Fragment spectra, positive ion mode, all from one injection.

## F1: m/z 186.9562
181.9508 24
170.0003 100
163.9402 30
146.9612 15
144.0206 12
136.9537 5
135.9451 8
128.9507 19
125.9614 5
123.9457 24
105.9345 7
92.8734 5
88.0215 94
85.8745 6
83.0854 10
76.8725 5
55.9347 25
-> Likely iron adduct ion: FeC4H5NO4+. Confidence 0.70. Elutes at 7.9 min.

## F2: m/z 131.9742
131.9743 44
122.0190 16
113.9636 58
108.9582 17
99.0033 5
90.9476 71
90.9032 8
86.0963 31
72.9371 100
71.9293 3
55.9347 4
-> Likely inorganic or metal-containing ion. Confidence 0.80. Elutes at 7.9 min.

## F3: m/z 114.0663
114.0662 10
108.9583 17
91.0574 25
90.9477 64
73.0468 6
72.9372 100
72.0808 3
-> Ion formula probably C4H8N3O+. The call may need more than this one scan. Some main peaks are unassigned, so the spectrum may be mixed. Elutes at 7.9 min.

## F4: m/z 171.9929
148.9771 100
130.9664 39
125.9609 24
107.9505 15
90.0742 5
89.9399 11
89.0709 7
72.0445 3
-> Likely inorganic or metal-containing ion. Confidence 0.80. Elutes at 7.9 min.

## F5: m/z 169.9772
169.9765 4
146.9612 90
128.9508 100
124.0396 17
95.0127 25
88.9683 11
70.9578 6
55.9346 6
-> Likely inorganic or metal-containing ion. Confidence 0.80. Elutes at 7.9 min.

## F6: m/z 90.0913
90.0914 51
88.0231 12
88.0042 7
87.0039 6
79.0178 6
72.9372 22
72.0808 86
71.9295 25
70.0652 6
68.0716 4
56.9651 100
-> Composition C4H12NO+; not identified further. Elutes at 7.9 min.

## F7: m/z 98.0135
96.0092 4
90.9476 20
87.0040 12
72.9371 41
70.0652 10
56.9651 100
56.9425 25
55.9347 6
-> Likely inorganic or metal-containing ion. Confidence 0.80. Elutes at 8.0 min.

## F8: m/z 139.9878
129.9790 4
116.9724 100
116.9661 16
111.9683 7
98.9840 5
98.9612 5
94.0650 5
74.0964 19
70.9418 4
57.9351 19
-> Likely inorganic or metal-containing ion. Confidence 0.80. Elutes at 8.0 min.

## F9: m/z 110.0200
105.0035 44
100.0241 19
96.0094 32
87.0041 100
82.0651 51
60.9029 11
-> Likely magnesium adduct ion: MgC2H4N3O+. This scan alone may not settle the call. Confidence 0.90. Elutes at 8.0 min.

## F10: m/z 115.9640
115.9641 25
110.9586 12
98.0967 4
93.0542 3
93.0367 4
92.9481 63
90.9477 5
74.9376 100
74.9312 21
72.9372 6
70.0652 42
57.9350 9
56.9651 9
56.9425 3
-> Likely inorganic or metal-containing ion. Confidence 0.80. Elutes at 8.0 min.

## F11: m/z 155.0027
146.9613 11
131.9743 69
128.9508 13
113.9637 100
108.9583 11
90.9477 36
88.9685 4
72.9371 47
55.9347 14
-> Likely inorganic or metal-containing ion. Confidence 0.80. Elutes at 8.0 min.

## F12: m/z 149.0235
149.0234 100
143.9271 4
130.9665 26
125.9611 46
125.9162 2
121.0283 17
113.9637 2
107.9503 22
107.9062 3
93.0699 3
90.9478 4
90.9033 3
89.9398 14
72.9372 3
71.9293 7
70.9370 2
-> Likely inorganic or metal-containing ion. Confidence 0.80. Elutes at 8.0 min.

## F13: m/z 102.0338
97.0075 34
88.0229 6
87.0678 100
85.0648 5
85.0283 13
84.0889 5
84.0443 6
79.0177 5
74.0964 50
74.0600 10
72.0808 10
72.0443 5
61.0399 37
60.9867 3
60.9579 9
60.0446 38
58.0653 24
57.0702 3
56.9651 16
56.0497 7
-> No confident match or formula. Elutes at 8.0 min.

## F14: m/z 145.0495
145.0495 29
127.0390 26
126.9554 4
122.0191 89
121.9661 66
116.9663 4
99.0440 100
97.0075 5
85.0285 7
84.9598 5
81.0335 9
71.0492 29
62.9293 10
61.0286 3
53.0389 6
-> Composition C6H9O4+; not identified further. Elutes at 8.0 min.

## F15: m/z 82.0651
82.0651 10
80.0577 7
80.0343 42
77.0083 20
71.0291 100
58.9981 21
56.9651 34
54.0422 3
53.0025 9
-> Composition C5H8N+; not identified further. This ion alone may not settle the call. Some main peaks are unassigned, so the spectrum may be mixed. Elutes at 8.0 min.

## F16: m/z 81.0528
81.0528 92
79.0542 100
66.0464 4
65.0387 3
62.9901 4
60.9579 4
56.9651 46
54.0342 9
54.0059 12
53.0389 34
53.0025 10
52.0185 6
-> Unassigned. Elutes at 8.0 min.

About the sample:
Species: Homo sapiens
Method: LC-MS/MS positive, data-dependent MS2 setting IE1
Material: plasma
Dataset: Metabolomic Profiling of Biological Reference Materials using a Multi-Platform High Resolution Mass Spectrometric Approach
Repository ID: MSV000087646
